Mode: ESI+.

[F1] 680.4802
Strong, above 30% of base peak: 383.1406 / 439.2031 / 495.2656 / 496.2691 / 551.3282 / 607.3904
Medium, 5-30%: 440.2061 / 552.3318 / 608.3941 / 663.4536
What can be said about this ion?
Likely Tris(2,4-di-tert-butylphenyl)phosphate, CC(C)(C)c1ccc(OP(=O)(Oc2ccc(C(C)(C)C)cc2C(C)(C)C)Oc2ccc(C(C)(C)C)cc2C(C)(C)C)c(C(C)(C)C)c1 (C42H63O4P, [M+NH4]+). Class: Organic phosphoric acids and derivatives. (p = 0.86). Observed at 364 s.
Candidates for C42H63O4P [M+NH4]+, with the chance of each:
Tris(2,4-di-tert-butylphenyl)phosphate, CC(C)(C)c1ccc(OP(=O)(Oc2ccc(C(C)(C)C)cc2C(C)(C)C)Oc2ccc(C(C)(C)C)cc2C(C)(C)C)c(C(C)(C)C)c1 0.86
not listed 0.14
Assigned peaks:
663.4536: C42H64O4P+ loss of NH3
607.3904: C38H56O4P+ loss of C4H11N
551.3282: C34H48O4P+
495.2656: C30H40O4P+
439.2031: C26H32O4P+
383.1406: C22H24O4P+

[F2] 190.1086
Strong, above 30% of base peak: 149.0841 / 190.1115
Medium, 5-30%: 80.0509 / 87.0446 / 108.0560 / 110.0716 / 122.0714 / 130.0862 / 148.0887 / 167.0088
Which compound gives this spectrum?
Best ion formula, uncertain: C9H12N5+. This spectrum alone may not be enough to confirm it. Much of the strong signal is not assigned to this ion. Observed at 368 s.

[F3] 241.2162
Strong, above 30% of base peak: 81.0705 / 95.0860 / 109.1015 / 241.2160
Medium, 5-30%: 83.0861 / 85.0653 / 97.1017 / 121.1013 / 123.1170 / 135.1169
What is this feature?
Likely formula C15H28O2 ([M+H]+, ion C15H29O2+). (p = 0.87). Observed at 317 s.
Assigned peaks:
241.2160: precursor
123.1170: C9H15+
121.1013: C9H13+
109.1015: C8H13+
97.1017: C7H13+
95.0860: C7H11+
85.0653: C5H9O+
83.0861: C6H11+
81.0705: C6H9+

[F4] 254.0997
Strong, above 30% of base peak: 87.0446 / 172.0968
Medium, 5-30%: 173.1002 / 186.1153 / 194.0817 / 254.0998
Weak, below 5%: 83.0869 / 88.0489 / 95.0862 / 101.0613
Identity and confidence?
[M+Na]+ of C10H17NO5; best candidate, uncertain: 2-[acetyl(2-acetyloxyethyl)amino]ethyl acetate, CC(=O)OCCN(CCOC(C)=O)C(C)=O. Class: Carboxylic acids and derivatives. (p = 0.65). Observed at 346 s.
Candidates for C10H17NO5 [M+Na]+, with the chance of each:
2-[acetyl(2-acetyloxyethyl)amino]ethyl acetate, CC(=O)OCCN(CCOC(C)=O)C(C)=O 0.65
not listed 0.35
Assigned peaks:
254.0998: precursor
194.0817: C10H12NO3+ loss of H5NaO2
172.0968: C8H14NO3+ loss of C2H3NaO2
87.0446: C4H7O2+

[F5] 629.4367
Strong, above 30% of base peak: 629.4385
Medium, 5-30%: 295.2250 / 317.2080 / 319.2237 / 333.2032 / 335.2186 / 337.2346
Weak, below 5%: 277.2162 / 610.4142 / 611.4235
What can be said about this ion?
Unknown. Observed at 351 s.

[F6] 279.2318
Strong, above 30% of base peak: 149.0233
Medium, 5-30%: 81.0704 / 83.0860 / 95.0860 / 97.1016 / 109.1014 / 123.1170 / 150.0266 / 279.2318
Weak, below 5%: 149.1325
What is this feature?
The ion is C18H31O2+. Much of the strong signal is not assigned to this ion. Observed at 335 s.

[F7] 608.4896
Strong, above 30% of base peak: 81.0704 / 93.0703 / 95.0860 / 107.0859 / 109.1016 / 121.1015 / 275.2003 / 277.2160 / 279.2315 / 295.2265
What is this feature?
Best ion formula, uncertain: C36H66NO6+. Observed at 352 s.
Assigned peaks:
295.2265: C18H31O3+
279.2315: C18H31O2+
277.2160: C18H29O2+
275.2003: C18H27O2+
121.1015: C9H13+
109.1016: C8H13+
107.0859: C8H11+
95.0860: C7H11+
93.0703: C7H9+
81.0704: C6H9+

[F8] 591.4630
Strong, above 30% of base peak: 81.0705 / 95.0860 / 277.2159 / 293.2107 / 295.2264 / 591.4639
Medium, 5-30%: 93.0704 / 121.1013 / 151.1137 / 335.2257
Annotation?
Best ion formula, uncertain: C36H63O6+. (p = 0.56). Observed at 363 s.
Candidates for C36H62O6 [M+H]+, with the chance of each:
CCCCCC1OC1CC=CCCCCCCCC(=O)OOC(=O)CCCCCCCC=CCC1OC1CCCCC (in silico) 0.06
CCCCC=CCCC=CCCCCCCCC(=O)OOOOC(=O)CCCCCCCC=CCCC=CCCCC 0.05
not listed 0.89
Assigned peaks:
591.4639: precursor
295.2264: C18H31O3+
277.2159: C18H29O2+
121.1013: C9H13+
95.0860: C7H11+
93.0704: C7H9+
81.0705: C6H9+

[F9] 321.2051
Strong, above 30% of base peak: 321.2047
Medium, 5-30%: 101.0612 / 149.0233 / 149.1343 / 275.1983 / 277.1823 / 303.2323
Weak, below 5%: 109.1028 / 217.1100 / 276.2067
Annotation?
Unassigned. Observed at 313 s.

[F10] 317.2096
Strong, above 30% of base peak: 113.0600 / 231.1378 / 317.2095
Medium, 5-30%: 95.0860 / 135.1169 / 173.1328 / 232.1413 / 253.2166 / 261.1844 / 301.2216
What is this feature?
Best ion formula, uncertain: C18H30NaO3+. This scan alone may not settle the call. (p = 0.67). Observed at 319 s.
Assigned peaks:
317.2095: precursor
253.2166: C16H29O2+ loss of C2HNaO
173.1328: C13H17+
135.1169: C10H15+
113.0600: C6H9O2+
95.0860: C7H11+

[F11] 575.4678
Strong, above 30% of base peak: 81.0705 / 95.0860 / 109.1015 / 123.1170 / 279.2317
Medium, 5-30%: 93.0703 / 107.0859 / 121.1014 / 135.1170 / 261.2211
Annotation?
Best ion formula, uncertain: C36H63O5+. (p = 0.78). Observed at 351 s.
Assigned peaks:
279.2317: C18H31O2+
261.2211: C18H29O+
135.1170: C10H15+
123.1170: C9H15+
121.1014: C9H13+
109.1015: C8H13+
107.0859: C8H11+
95.0860: C7H11+
93.0703: C7H9+
81.0705: C6H9+

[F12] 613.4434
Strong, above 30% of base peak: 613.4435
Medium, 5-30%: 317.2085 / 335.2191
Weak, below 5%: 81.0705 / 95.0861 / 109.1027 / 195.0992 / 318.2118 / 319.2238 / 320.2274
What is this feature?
Likely formula C36H62O6 ([M+Na]+, ion C36H62NaO6+). (p = 0.73). Observed at 363 s.
Assigned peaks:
613.4435: precursor
335.2191: C18H32NaO4+
317.2085: C18H30NaO3+
195.0992: C9H16NaO3+
95.0861: C7H11+
81.0705: C6H9+

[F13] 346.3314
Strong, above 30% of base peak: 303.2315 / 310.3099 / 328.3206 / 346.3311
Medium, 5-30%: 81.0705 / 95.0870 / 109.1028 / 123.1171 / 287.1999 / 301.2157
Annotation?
The ion is C20H44NO3+. Observed at 320 s.

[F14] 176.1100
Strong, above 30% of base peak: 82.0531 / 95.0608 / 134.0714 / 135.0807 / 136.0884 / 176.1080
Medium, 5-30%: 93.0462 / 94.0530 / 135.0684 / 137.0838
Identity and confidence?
No confident match or formula. Observed at 361 s.

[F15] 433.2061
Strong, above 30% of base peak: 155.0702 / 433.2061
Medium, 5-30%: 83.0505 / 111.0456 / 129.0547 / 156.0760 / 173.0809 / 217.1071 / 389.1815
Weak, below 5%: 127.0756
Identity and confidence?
[M+H]+ of C20H32O10; best candidate, uncertain: 1,4,7,14,17,20-hexaoxacyclohexacosane-8,13,21,26-tetrone, O=C1CCCCC(=O)OCCOCCOC(=O)CCCCC(=O)OCCOCCO1. Class: Carboxylic acids and derivatives. (p = 0.66). Observed at 331 s.
Candidates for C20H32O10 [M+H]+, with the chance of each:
1,4,7,14,17,20-hexaoxacyclohexacosane-8,13,21,26-tetrone, O=C1CCCCC(=O)OCCOCCOC(=O)CCCCC(=O)OCCOCCO1 0.66
not listed 0.34
Assigned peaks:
433.2061: precursor
389.1815: C18H29O9+ loss of C2H4O
217.1071: C10H17O5+
173.0809: C8H13O4+
155.0702: C8H11O3+
129.0547: C6H9O3+
127.0756: C7H11O2+

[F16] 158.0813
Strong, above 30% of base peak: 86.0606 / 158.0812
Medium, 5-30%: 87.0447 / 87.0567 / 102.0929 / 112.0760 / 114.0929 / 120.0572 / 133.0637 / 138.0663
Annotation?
Best ion formula, uncertain: C7H12NO3+. Observed at 356 s.

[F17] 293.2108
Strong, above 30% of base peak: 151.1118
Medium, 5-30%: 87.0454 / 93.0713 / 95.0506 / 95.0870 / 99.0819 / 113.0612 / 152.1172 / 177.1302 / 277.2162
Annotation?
The ion is C18H29O3+. This scan alone may not settle the call. (p = 0.98). Observed at 361 s.
Assigned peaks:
151.1118: C10H15O+

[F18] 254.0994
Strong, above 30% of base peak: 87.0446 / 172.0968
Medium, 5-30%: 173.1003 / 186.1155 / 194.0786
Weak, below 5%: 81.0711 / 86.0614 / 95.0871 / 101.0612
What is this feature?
[M+Na]+ of C10H17NO5; best candidate, uncertain: 2-[acetyl(2-acetyloxyethyl)amino]ethyl acetate, CC(=O)OCCN(CCOC(C)=O)C(C)=O. Class: Carboxylic acids and derivatives. (p = 0.65). Observed at 365 s.
Candidates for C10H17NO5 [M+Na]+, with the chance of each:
2-[acetyl(2-acetyloxyethyl)amino]ethyl acetate, CC(=O)OCCN(CCOC(C)=O)C(C)=O 0.65
not listed 0.35
Assigned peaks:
194.0786: C8H13NNaO3+ loss of C2H4O2
172.0968: C8H14NO3+ loss of C2H3NaO2
87.0446: C4H7O2+

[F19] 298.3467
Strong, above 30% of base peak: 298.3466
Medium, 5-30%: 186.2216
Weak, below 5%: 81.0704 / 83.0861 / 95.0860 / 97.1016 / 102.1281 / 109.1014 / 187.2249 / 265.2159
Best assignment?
Best ion formula, uncertain: C20H44N+. (p = 0.59). Observed at 321 s.
Assigned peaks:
298.3466: precursor
186.2216: C12H28N+
102.1281: C6H16N+
97.1016: C7H13+
83.0861: C6H11+

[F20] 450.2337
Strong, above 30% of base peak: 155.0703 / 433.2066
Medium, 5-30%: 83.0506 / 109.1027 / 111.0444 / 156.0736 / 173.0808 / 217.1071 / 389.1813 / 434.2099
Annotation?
Likely 1,4,7,14,17,20-hexaoxacyclohexacosane-8,13,21,26-tetrone, O=C1CCCCC(=O)OCCOCCOC(=O)CCCCC(=O)OCCOCCO1 (C20H32O10, [M+NH4]+). Class: Carboxylic acids and derivatives. (p = 0.73). Observed at 363 s.
Candidates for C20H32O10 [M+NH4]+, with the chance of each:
1,4,7,14,17,20-hexaoxacyclohexacosane-8,13,21,26-tetrone, O=C1CCCCC(=O)OCCOCCOC(=O)CCCCC(=O)OCCOCCO1 0.73
not listed 0.27
Assigned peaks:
433.2066: C20H33O10+ loss of NH3
389.1813: C18H29O9+ loss of C2H7NO
217.1071: C10H17O5+
173.0808: C8H13O4+
155.0703: C8H11O3+
111.0444: C6H7O2+

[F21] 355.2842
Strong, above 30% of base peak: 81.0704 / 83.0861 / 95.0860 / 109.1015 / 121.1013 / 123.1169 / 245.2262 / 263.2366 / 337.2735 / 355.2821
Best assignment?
Likely formula C21H38O4 ([M+H]+, ion C21H39O4+). (p = 0.95). Observed at 334 s.
Assigned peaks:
355.2821: precursor
337.2735: C21H37O3+ loss of H2O
263.2366: C18H31O+ loss of C3H8O3
245.2262: C18H29+
123.1169: C9H15+
121.1013: C9H13+
109.1015: C8H13+
95.0860: C7H11+
83.0861: C6H11+
81.0704: C6H9+

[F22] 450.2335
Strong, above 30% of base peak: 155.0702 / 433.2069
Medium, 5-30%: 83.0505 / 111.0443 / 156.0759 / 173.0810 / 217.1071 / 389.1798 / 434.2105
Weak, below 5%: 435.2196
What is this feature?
Likely 1,4,7,14,17,20-hexaoxacyclohexacosane-8,13,21,26-tetrone, O=C1CCCCC(=O)OCCOCCOC(=O)CCCCC(=O)OCCOCCO1 (C20H32O10, [M+NH4]+). Class: Carboxylic acids and derivatives. (p = 0.73). Observed at 356 s.
Candidates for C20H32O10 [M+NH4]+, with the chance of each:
1,4,7,14,17,20-hexaoxacyclohexacosane-8,13,21,26-tetrone, O=C1CCCCC(=O)OCCOCCOC(=O)CCCCC(=O)OCCOCCO1 0.73
not listed 0.27
Assigned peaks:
433.2069: C20H33O10+ loss of NH3
217.1071: C10H17O5+
173.0810: C8H13O4+
155.0702: C8H11O3+
111.0443: C6H7O2+

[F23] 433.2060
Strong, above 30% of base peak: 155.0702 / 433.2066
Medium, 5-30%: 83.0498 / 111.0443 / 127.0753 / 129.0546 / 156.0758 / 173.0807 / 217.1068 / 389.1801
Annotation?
[M+H]+ of C20H32O10; best candidate, uncertain: 1,4,7,14,17,20-hexaoxacyclohexacosane-8,13,21,26-tetrone, O=C1CCCCC(=O)OCCOCCOC(=O)CCCCC(=O)OCCOCCO1. Class: Carboxylic acids and derivatives. (p = 0.67). Observed at 314 s.
Candidates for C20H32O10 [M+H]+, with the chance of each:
1,4,7,14,17,20-hexaoxacyclohexacosane-8,13,21,26-tetrone, O=C1CCCCC(=O)OCCOCCOC(=O)CCCCC(=O)OCCOCCO1 0.67
not listed 0.33
Assigned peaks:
433.2066: precursor
389.1801: C18H29O9+ loss of C2H4O
217.1068: C10H17O5+
173.0807: C8H13O4+
155.0702: C8H11O3+
129.0546: C6H9O3+
127.0753: C7H11O2+
111.0443: C6H7O2+
83.0498: C5H7O+

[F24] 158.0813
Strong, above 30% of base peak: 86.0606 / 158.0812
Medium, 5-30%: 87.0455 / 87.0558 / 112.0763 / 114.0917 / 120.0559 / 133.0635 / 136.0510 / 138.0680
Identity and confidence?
Best ion formula, uncertain: C7H12NO3+. Observed at 366 s.

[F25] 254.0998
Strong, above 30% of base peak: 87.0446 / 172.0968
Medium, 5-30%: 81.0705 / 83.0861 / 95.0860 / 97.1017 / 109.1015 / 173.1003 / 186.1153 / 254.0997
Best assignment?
[M+Na]+ of C10H17NO5; a weak lead is 2-[acetyl(2-acetyloxyethyl)amino]ethyl acetate, CC(=O)OCCN(CCOC(C)=O)C(C)=O or something close to it. (p = 0.51). Observed at 318 s.
Candidates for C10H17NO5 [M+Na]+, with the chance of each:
2-[acetyl(2-acetyloxyethyl)amino]ethyl acetate, CC(=O)OCCN(CCOC(C)=O)C(C)=O 0.38
not listed 0.62
Assigned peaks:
254.0997: precursor
172.0968: C8H14NO3+ loss of C2H3NaO2
109.1015: C8H13+
97.1017: C7H13+
95.0860: C7H11+
87.0446: C4H7O2+
83.0861: C6H11+
81.0705: C6H9+

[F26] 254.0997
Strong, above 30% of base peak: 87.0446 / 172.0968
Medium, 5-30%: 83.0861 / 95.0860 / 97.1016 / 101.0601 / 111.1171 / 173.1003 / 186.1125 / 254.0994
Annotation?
[M+Na]+ of C10H17NO5; best candidate, uncertain: 2-[acetyl(2-acetyloxyethyl)amino]ethyl acetate, CC(=O)OCCN(CCOC(C)=O)C(C)=O. (p = 0.60). Observed at 338 s.
Candidates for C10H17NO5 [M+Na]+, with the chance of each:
2-[acetyl(2-acetyloxyethyl)amino]ethyl acetate, CC(=O)OCCN(CCOC(C)=O)C(C)=O 0.60
not listed 0.40
Assigned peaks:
254.0994: precursor
186.1125: C9H16NO3+ loss of CHNaO2
172.0968: C8H14NO3+ loss of C2H3NaO2
111.1171: C8H15+
101.0601: C5H9O2+
97.1016: C7H13+
95.0860: C7H11+
87.0446: C4H7O2+
83.0861: C6H11+

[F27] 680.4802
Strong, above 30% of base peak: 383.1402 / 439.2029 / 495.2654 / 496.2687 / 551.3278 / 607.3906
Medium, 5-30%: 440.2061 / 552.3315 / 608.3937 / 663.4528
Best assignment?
Likely Tris(2,4-di-tert-butylphenyl)phosphate, CC(C)(C)c1ccc(OP(=O)(Oc2ccc(C(C)(C)C)cc2C(C)(C)C)Oc2ccc(C(C)(C)C)cc2C(C)(C)C)c(C(C)(C)C)c1 (C42H63O4P, [M+NH4]+). Class: Organic phosphoric acids and derivatives. (p = 0.86). Observed at 358 s.
Candidates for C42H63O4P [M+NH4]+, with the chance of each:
Tris(2,4-di-tert-butylphenyl)phosphate, CC(C)(C)c1ccc(OP(=O)(Oc2ccc(C(C)(C)C)cc2C(C)(C)C)Oc2ccc(C(C)(C)C)cc2C(C)(C)C)c(C(C)(C)C)c1 0.86
not listed 0.14
Assigned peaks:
663.4528: C42H64O4P+ loss of NH3
607.3906: C38H56O4P+ loss of C4H11N
551.3278: C34H48O4P+
495.2654: C30H40O4P+
439.2029: C26H32O4P+
383.1402: C22H24O4P+

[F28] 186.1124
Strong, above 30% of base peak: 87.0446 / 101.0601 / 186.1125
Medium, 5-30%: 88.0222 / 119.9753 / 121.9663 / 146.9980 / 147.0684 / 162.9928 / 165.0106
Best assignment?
The ion is C9H16NO3+. This scan alone may not settle the call. (p = 0.97). Observed at 366 s.
Assigned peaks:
186.1125: precursor
101.0601: C5H9O2+ loss of C4H7NO
87.0446: C4H7O2+ loss of C5H9NO

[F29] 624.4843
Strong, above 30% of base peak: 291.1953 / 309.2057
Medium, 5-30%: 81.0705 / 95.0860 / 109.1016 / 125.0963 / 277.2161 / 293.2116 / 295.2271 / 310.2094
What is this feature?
Tentative formulas, best first: C36H66NO7+, score 0.71. If C36H66NO7+: assigned ions: 309.2057 C18H29O4+, 295.2271 C18H31O3+, 293.2116 C18H29O3+, 291.1953 C18H27O3+, 277.2161 C18H29O2+, 125.0963 C8H13O+, 109.1016 C8H13+, 95.0860 C7H11+, 81.0705 C6H9+. Observed at 362 s.

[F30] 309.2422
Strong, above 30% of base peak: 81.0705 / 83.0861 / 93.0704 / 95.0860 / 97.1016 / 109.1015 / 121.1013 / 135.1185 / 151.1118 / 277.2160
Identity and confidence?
Probably FA 18:3;O methyl ester, C19H32O3, as [M+H]+. (p = 0.72). Observed at 338 s.
Assigned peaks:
277.2160: C18H29O2+ loss of CH4O
151.1118: C10H15O+
121.1013: C9H13+
109.1015: C8H13+
97.1016: C7H13+
95.0860: C7H11+
93.0704: C7H9+
83.0861: C6H11+
81.0705: C6H9+

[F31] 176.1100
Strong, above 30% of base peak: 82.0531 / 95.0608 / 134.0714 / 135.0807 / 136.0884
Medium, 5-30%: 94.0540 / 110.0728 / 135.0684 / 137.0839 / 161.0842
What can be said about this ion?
No annotation. Observed at 355 s.

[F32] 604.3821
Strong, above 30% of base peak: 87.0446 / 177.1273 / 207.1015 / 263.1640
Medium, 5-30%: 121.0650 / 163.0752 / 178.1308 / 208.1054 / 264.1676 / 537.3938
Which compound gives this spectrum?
Likely Cc1cc(CCC(=O)OCCOCCOCCOC(=O)CCc2cc(C)c(O)c(C(C)(C)C)c2)cc(C(C)(C)C)c1O (C34H50O8, [M+NH4]+). Class: Benzene and substituted derivatives. (p = 0.85). Observed at 331 s.
Candidates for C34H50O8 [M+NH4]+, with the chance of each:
Cc1cc(CCC(=O)OCCOCCOCCOC(=O)CCc2cc(C)c(O)c(C(C)(C)C)c2)cc(C(C)(C)C)c1O 0.85
not listed 0.15
Assigned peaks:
263.1640: C16H23O3+
207.1015: C12H15O3+
177.1273: C12H17O+
163.0752: C10H11O2+
121.0650: C8H9O+
87.0446: C4H7O2+

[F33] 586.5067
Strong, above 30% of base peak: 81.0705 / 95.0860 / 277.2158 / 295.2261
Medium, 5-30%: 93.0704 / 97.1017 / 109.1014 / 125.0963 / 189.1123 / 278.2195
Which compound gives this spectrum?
Likely formula C34H64O6 ([M+NH4]+, ion C34H68NO6+). This scan alone may not settle the call. (p = 0.78). Observed at 365 s.
Assigned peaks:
189.1123: C9H17O4+
125.0963: C8H13O+
109.1014: C8H13+
97.1017: C7H13+
95.0860: C7H11+
93.0704: C7H9+
81.0705: C6H9+

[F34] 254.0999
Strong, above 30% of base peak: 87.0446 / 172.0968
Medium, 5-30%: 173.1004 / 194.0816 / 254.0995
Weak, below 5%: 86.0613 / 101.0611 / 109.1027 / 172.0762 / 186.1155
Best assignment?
[M+Na]+ of C10H17NO5; best candidate, uncertain: 2-[acetyl(2-acetyloxyethyl)amino]ethyl acetate, CC(=O)OCCN(CCOC(C)=O)C(C)=O. Class: Carboxylic acids and derivatives. (p = 0.65). Observed at 355 s.
Candidates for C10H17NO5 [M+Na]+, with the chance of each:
2-[acetyl(2-acetyloxyethyl)amino]ethyl acetate, CC(=O)OCCN(CCOC(C)=O)C(C)=O 0.65
not listed 0.35
Assigned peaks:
254.0995: precursor
194.0816: C10H12NO3+ loss of H5NaO2
172.0968: C8H14NO3+ loss of C2H3NaO2
87.0446: C4H7O2+

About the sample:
Species: Zea mays
MS platform: Q-Exactive
Method: Q-Exactive LC-MS/MS
Study: 3D-Maize I
MassIVE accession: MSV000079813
